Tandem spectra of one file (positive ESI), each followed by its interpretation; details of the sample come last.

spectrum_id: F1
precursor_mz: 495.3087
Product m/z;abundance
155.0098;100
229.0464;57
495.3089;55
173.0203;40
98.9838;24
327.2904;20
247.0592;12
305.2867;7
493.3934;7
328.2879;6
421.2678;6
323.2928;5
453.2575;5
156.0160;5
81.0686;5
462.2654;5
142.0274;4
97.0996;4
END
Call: Likely the lipid LPG O-18:2 (C24H47O8P, [M+H]+). (p = 0.73). It comes off at 8.1 min.

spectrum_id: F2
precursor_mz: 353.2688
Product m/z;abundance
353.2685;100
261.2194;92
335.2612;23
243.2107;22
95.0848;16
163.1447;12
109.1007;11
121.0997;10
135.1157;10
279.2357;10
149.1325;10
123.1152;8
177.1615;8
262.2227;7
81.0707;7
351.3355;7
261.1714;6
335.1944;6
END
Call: The ion is C21H37O4+. A better scan would help confirm this. (p = 0.98). It comes off at 8.1 min.

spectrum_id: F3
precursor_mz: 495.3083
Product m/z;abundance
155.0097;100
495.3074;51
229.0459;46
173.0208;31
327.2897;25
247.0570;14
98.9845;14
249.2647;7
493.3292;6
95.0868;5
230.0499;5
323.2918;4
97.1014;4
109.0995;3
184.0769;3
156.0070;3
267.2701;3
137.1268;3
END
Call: Likely the lipid LPG O-18:2 (C24H47O8P, [M+H]+). (p = 0.73). It comes off at 8.1 min.

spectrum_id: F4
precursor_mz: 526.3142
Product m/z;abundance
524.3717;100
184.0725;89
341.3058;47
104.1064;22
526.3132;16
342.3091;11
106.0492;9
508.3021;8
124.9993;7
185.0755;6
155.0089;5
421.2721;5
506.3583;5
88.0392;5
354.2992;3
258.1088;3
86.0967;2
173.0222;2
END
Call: The ion is C24H49NO9P+. Likely class: Glycerophospholipids. (p = 1.00). It comes off at 8.1 min.

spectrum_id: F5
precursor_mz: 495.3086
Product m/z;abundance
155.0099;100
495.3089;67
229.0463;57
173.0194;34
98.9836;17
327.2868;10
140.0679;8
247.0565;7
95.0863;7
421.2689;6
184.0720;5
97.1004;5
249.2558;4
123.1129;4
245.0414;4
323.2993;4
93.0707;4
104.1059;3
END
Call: Likely the lipid LPG O-18:2 (C24H47O8P, [M+H]+). (p = 0.73). It comes off at 8.1 min.

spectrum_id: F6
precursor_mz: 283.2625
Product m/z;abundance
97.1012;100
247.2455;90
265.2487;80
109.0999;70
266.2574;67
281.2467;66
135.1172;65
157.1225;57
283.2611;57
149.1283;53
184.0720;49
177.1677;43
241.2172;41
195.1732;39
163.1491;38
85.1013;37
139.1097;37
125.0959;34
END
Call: Small ions: 157.1225 C9H17O2+, 97.1012 C7H13+, 85.1013 C6H13+. No confident formula. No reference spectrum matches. It comes off at 8.2 min.

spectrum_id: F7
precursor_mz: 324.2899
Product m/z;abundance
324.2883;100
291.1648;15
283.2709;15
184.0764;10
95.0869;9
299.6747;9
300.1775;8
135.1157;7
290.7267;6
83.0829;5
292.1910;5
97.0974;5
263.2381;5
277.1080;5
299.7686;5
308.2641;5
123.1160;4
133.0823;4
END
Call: Small ions: 135.1157 C10H15+, 123.1160 C9H15+. No confident formula. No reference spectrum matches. It comes off at 8.2 min.

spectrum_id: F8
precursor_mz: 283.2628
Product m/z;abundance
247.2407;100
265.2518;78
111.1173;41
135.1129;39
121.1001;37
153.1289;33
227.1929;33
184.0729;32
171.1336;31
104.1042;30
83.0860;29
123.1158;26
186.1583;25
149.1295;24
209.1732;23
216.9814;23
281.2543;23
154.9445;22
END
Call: Mass differences fit H2O to 265.2518, 2 H2O to 247.2407. Small ions: 123.1158 C9H15+, 111.1173 C8H15+, 83.0860 C6H11+. Candidate ion formulas, none certain: C18H35O2+, score 0.82. The first would be C18H34O2 as [M+H]+. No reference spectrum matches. It comes off at 8.2 min.

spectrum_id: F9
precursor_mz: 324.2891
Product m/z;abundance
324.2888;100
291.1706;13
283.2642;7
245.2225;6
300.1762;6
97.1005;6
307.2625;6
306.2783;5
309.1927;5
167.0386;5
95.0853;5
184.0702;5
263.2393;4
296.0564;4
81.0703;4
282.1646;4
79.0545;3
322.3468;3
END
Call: Mass differences fit NH3 to 307.2625, H2O to 306.2783. Small ions: 97.1005 C7H13+, 95.0853 C7H11+, 81.0703 C6H9+. No confident formula. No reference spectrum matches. It comes off at 8.2 min.

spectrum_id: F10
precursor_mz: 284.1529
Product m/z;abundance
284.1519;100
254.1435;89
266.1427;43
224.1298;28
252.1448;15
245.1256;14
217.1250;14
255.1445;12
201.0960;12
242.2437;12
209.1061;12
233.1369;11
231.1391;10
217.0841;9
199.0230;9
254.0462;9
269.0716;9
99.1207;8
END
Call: Mass differences fit H2O to 266.1427. No confident formula. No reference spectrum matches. It comes off at 8.4 min.

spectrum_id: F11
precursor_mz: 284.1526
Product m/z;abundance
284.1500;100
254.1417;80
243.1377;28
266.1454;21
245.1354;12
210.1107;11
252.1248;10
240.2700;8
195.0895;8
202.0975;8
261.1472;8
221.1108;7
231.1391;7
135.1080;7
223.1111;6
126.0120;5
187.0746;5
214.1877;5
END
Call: Mass differences fit CH2O to 254.1417. Candidate ion formulas, none certain: C14H23ClN3O+, score 0.14. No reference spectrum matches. It comes off at 8.4 min.

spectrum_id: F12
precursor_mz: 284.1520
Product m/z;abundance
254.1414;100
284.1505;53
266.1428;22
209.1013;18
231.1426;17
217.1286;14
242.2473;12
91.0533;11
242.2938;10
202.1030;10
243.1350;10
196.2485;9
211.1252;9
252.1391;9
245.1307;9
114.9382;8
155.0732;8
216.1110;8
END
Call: Mass differences fit CH2O to 254.1414. Small ions: 91.0533 C7H7+. Candidate ion formulas, none certain: C14H23ClN3O+, score 0.21. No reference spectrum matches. It comes off at 8.4 min.

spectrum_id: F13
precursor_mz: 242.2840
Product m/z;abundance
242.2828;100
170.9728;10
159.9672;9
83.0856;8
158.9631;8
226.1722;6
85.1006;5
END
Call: The ion is C16H36N+. It comes off at 8.5 min.

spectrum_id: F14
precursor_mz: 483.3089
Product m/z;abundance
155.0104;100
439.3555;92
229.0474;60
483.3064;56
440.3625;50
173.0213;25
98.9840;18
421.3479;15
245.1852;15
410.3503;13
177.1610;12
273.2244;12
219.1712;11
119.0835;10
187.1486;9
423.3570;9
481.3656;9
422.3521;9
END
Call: No confident formula. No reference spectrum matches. It comes off at 8.5 min.

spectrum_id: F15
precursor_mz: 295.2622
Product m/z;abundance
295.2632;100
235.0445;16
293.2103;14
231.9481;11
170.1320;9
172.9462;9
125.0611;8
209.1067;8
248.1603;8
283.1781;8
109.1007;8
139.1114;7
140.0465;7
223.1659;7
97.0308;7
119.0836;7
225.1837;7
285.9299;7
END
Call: Best ion formula, uncertain: C19H35O2+. It comes off at 8.5 min.

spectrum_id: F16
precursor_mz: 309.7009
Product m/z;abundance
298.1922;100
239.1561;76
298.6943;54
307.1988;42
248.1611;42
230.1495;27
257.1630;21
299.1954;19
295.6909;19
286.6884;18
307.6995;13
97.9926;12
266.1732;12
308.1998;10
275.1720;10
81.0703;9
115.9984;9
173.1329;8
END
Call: Small ions: 81.0703 C6H9+. No confident formula. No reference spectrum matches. It comes off at 8.5 min.

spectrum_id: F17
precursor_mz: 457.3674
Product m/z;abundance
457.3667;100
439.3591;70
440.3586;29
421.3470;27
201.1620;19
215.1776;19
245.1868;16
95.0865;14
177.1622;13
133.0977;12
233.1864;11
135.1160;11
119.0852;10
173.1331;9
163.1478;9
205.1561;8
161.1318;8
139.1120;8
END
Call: Mass differences fit 2 H2O to 421.3470. The ion is C30H49O3+. A better scan would help confirm this. It comes off at 8.5 min.

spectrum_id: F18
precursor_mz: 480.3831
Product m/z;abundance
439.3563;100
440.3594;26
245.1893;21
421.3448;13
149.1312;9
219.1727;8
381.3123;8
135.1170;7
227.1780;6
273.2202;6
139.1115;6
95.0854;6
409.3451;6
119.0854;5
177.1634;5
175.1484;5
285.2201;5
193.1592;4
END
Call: Best ion formula, uncertain: C32H50NO2+. Another ion of the same compound would help confirm this. (p = 0.58). It comes off at 8.5 min.

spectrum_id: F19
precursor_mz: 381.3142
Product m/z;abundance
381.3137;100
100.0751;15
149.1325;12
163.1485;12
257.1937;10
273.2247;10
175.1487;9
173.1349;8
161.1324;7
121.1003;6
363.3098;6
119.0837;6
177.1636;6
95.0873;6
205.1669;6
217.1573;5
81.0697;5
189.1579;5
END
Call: Small ions: 163.1485 C12H19+, 161.1324 C12H17+, 149.1325 C11H17+. No confident formula. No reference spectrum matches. It comes off at 8.5 min.

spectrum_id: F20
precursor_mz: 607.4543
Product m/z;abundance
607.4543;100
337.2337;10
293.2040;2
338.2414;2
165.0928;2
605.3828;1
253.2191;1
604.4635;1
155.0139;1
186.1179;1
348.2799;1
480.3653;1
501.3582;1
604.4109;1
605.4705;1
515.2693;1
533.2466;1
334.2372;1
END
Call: Best ion formula, uncertain: C34H64NaO7+. (p = 0.60). It comes off at 8.5 min.

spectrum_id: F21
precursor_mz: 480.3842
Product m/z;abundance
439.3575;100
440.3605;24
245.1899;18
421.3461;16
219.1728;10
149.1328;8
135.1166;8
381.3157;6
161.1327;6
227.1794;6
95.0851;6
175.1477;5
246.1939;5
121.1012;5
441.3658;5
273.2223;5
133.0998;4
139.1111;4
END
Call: Small ions: 161.1327 C12H17+, 149.1328 C11H17+, 135.1166 C10H15+. Candidate ion formulas, none certain: C32H50NO2+, score 0.54. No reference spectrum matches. It comes off at 8.5 min.

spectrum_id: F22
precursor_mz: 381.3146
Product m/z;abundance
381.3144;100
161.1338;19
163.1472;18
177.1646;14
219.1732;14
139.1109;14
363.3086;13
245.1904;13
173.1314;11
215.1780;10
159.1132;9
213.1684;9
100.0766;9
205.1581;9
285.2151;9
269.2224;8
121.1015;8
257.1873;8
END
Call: Best ion formula, uncertain: C27H41O+. It comes off at 8.5 min.

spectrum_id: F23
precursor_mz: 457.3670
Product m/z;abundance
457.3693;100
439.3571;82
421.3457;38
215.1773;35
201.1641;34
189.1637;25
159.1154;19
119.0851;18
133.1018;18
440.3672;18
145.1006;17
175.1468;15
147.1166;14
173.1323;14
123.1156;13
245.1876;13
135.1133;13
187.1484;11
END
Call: Mass differences fit H2O to 439.3571, 2 H2O to 421.3457. Small ions: 147.1166 C11H15+, 145.1006 C11H13+, 119.0851 C9H11+. No confident formula. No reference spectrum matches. It comes off at 8.5 min.

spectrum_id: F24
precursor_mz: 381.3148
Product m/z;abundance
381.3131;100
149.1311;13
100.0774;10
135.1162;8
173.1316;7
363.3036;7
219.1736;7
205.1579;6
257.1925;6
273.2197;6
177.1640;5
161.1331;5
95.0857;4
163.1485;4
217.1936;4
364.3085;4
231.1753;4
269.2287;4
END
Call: Mass differences fit H2O to 363.3036. Best ion formula, uncertain: C27H41O+. (p = 0.60). It comes off at 8.5 min.

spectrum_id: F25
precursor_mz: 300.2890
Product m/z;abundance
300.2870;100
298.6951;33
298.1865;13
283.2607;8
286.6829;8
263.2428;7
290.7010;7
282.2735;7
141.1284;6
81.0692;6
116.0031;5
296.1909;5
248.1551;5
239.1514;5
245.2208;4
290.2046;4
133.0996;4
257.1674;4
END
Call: The ion is C18H38NO2+. It comes off at 8.6 min.

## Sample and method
Organism or sample type: Mus musculus
MS platform: Bruker impact HD (Q-TOF)
Sample metadata: time: embryonic day 17.5; material: feces
Title: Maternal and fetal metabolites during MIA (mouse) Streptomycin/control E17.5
